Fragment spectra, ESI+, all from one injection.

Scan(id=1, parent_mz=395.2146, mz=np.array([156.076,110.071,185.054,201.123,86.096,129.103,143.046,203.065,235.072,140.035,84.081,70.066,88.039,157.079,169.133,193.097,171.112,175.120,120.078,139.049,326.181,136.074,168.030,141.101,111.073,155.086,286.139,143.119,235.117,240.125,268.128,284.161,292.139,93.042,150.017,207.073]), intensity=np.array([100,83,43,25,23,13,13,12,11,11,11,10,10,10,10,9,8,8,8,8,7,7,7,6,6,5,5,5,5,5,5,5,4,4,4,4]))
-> By mass alone: 155.086 C12H11+, 143.046 C5H7N2O3+, 140.035 C6H6NO3+, 88.039 C3H6NO2+, 86.096 C5H12N+, 84.081 C5H10N+. Possible markers: 86.096 (leucine or isoleucine immonium). Elutes at 3.0 min.

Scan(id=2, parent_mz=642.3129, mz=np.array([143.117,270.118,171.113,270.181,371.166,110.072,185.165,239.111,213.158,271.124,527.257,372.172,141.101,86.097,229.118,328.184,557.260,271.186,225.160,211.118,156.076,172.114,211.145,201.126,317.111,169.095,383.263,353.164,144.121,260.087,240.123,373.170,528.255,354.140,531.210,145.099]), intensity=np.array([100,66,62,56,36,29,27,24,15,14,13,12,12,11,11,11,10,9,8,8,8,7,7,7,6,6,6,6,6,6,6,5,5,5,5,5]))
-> Ion formula probably C30H45N5NaO9+. This ion alone may not settle the call. Elutes at 3.5 min.
Peak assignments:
- 86.097 C5H12N+
- 110.072 C5H8N3+
- 141.101 C5H14N2NaO+
- 171.113 C8H15N2O2+
- 185.165 C10H21N2O+
- 201.126 C12H18NaO+
- 211.145 C11H19N2O2+
- 213.158 C9H22N2NaO2+
- 225.160 C12H21N2O2+
- 260.087 C7H15N3NaO6+
- 354.140 C12H21N5NaO6+
- 527.257 C21H38N5NaO9+•
- 557.260 C26H38N4NaO8+

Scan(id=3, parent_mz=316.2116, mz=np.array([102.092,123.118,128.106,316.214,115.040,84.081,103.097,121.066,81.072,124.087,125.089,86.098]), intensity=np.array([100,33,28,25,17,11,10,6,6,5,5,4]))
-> C16H30NO5+; most likely C16H29NO5 as [M+H]+. No structure assigned. Class: Fatty Acyls. Elutes at 2.6 min.
Structure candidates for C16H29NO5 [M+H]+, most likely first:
- 0.11 COC(=O)CCC(=O)OCCN1C(C)(C)CC(O)CC1(C)C
- 0.03 CC1(C)CC(OC(=O)CCCC(=O)O)CC(C)(C)N1CCO (in silico)
- 0.03 COC(=O)CCC(=O)OC1CC(C)(C)N(CCO)C(C)(C)C1 (in silico)
- 0.83 none of these
Peak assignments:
- 84.081 C5H10N+
- 86.098 C5H12N+
- 102.092 C5H12NO+
- 115.040 C5H7O3+
- 121.066 C8H9O+
- 123.118 C9H15+
- 316.214 C16H30NO5+ precursor

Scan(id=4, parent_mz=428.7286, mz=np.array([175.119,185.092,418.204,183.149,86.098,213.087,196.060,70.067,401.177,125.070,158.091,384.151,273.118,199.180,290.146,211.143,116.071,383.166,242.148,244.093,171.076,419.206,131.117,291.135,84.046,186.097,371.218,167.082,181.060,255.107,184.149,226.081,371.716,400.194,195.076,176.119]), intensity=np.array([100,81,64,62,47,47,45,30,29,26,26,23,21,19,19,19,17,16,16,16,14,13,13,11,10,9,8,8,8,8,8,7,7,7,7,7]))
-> By mass alone: 116.071 C5H10NO2+, 86.098 C5H12N+. Possible markers: 86.098 (leucine or isoleucine immonium). Elutes at 3.0 min.

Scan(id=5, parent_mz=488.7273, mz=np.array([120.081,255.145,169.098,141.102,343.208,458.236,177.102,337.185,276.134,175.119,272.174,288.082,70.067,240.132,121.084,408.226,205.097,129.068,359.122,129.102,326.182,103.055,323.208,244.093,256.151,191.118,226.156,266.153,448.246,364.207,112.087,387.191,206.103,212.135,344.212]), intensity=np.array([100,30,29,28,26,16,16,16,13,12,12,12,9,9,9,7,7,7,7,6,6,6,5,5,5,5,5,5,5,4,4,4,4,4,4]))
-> By mass alone: 169.098 C8H13N2O2+, 120.081 C8H10N+, 103.055 C8H7+. Possible markers: 120.081 (phenylalanine immonium). Elutes at 3.0 min.

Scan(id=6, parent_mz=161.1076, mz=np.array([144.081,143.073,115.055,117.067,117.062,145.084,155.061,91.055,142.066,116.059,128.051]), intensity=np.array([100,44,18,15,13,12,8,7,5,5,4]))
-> [M+H]+ of C10H12N2, probably Tryptamine, NCCc1c[nH]c2ccccc12. Class: Indoles and derivatives. Elutes at 1.2 min.
Structure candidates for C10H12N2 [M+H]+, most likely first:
- 0.83 Tryptamine, NCCc1c[nH]c2ccccc12
- 0.17 none of these
Peak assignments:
- 91.055 C7H7+
- 115.055 C9H7+
- 143.073 C10H9N+•
- 144.081 C10H10N+

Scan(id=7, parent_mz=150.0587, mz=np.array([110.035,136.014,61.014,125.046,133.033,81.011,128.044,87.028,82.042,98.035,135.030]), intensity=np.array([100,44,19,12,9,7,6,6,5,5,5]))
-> Ion formula probably C5H12NO2S+. Much of the strong signal is not assigned to this ion. Elutes at 0.3 min.

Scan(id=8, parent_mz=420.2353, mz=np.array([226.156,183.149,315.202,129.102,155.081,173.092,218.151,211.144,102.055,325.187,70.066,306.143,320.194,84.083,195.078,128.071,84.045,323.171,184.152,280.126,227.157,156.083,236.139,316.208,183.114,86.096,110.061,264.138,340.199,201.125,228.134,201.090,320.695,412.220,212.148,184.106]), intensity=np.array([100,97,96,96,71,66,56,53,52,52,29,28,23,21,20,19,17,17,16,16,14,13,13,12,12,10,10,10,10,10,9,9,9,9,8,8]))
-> By mass alone: 110.061 C6H8NO+, 102.055 C4H8NO2+, 86.096 C5H12N+, 84.045 C4H6NO+. Possible markers: 84.045 (glutamate or glutamine fragment). Elutes at 2.8 min.

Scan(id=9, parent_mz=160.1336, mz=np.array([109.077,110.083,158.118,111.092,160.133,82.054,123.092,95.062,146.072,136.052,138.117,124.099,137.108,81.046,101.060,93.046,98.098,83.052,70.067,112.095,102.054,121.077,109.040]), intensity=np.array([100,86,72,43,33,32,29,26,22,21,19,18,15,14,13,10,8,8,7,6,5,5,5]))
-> Ion formula C8H18NO2+; adduct and structure open. This scan alone may not settle the call. Much of the strong signal is not assigned to this ion. Elutes at 0.3 min.

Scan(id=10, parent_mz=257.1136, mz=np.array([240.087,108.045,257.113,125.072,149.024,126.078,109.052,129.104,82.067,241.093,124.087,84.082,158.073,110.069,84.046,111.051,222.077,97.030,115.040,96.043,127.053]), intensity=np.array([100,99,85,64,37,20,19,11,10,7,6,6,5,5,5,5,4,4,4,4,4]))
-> Tentatively 1-(beta-Ribofuranosyl)-1,4-dihydronicotinamide, NC(=O)C1=CN(C2OC(CO)C(O)C2O)C=CC1 (C11H16N2O5, [M+H]+). Elutes at 0.4 min.
Structure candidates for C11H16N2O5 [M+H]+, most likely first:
- 0.56 1-(beta-Ribofuranosyl)-1,4-dihydronicotinamide, NC(=O)C1=CN(C2OC(CO)C(O)C2O)C=CC1
- 0.03 NC(=O)C1=CN(C2(O)COC(CO)C2O)C=CC1
- 0.41 none of these
Peak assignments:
- 84.046 C4H6NO+
- 84.082 C5H10N+
- 97.030 C5H5O2+
- 108.045 C6H6NO+
- 109.052 C6H7NO+•
- 115.040 C5H7O3+
- 125.072 C6H9N2O+
- 129.104 C6H13N2O+
- 149.024 C8H5O3+
- 222.077 C11H12NO4+
- 240.087 C11H14NO5+
- 257.113 C11H17N2O5+ precursor

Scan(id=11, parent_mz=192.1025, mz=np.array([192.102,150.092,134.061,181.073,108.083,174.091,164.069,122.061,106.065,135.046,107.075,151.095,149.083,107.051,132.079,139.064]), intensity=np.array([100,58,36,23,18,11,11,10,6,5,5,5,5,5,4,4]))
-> Ion formula C11H14NO2+; adduct and structure open. This scan alone may not settle the call. Elutes at 2.7 min.
Peak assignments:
- 106.065 C7H8N+
- 122.061 C7H8NO+
- 134.061 C8H8NO+
- 150.092 C9H12NO+
- 192.102 C11H14NO2+ precursor

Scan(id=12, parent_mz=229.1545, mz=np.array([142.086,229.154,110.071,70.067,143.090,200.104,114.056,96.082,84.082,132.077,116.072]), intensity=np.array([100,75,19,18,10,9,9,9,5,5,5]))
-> Tentatively Tmap, CC(C(=O)N1CCCC1C(=O)[O-])[N+](C)(C)C (C11H21N2O3, [M]+). Elutes at 0.4 min.
Structure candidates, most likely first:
- 0.65 Tmap, CC(C(=O)N1CCCC1C(=O)[O-])[N+](C)(C)C as [M]+
- 0.03 C[N+](C)(C)CCC(=O)N1CCCC1C(=O)O as [M]+ (in silico)
- 0.32 none of these
Peak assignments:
- 84.082 C5H10N+
- 96.082 C6H10N+
- 114.056 C5H8NO2+
- 116.072 C5H10NO2+
- 142.086 C7H12NO2+
- 229.154 C11H21N2O3+ precursor

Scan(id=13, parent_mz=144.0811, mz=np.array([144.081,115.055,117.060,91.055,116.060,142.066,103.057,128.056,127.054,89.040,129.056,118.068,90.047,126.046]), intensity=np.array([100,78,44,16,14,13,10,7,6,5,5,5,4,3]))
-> Ion formula C10H10N+; adduct and structure open. This scan alone may not settle the call. Elutes at 1.3 min.
Peak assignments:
- 89.040 C7H5+
- 91.055 C7H7+
- 115.055 C9H7+
- 144.081 C10H10N+ precursor

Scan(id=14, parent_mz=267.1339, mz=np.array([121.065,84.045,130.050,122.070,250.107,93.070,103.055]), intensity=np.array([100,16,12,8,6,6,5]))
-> [M+H]+ of C13H18N2O4, probably gamma-glutamyltyramine, NC(CCC(=O)NCCc1ccc(O)cc1)C(=O)O. Class: Carboxylic acids and derivatives. Elutes at 0.7 min.
Structure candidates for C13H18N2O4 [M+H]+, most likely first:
- 0.70 gamma-glutamyltyramine, NC(CCC(=O)NCCc1ccc(O)cc1)C(=O)O
- 0.03 NC(=O)CCC(NCCc1ccc(O)cc1)C(=O)O
- 0.27 none of these
Peak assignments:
- 84.045 C4H6NO+
- 93.070 C7H9+
- 103.055 C8H7+
- 121.065 C8H9O+ (*CCc1ccc(O)cc1)
- 130.050 C5H8NO3+ (*C(=O)CCC(N)C(=O)O)

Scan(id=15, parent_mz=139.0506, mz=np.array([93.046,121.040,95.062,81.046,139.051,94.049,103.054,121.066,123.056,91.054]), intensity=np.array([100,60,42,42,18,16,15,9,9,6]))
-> [M+H]+ of C6H6N2O2, probably Urocanic acid, O=C(O)C=Cc1cnc[nH]1. Class: Azoles. This scan alone may not settle the call. Elutes at 0.3 min.
Structure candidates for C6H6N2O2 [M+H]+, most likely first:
- 0.78 Urocanic acid, O=C(O)C=Cc1cnc[nH]1
- 0.06 2-(1H-pyrimidin-6-ylidene)acetic acid, O=C(O)C=C1C=CN=CN1
- 0.16 none of these
Peak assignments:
- 93.046 C5H5N2+
- 121.040 C6H5N2O+
- 139.051 C6H7N2O2+ precursor

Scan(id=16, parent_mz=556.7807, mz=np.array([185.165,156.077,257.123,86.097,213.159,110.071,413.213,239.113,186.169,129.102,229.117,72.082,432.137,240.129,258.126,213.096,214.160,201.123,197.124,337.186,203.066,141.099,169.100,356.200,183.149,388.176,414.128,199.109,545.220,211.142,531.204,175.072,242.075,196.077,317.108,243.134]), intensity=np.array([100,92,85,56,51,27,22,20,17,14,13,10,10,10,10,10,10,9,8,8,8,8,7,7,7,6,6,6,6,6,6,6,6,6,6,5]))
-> By mass alone: 156.077 C6H10N3O2+, 110.071 C5H8N3+, 86.097 C5H12N+. Possible markers: 110.071 (histidine immonium), 86.097 (leucine or isoleucine immonium). Elutes at 3.4 min.

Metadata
Source given for the study: food metagenome
Instrument: maXis
Run details: method: C18 reversed-phase UHPLC, maXis Impact, positive mode; material: beef; extract: ethanol
Study: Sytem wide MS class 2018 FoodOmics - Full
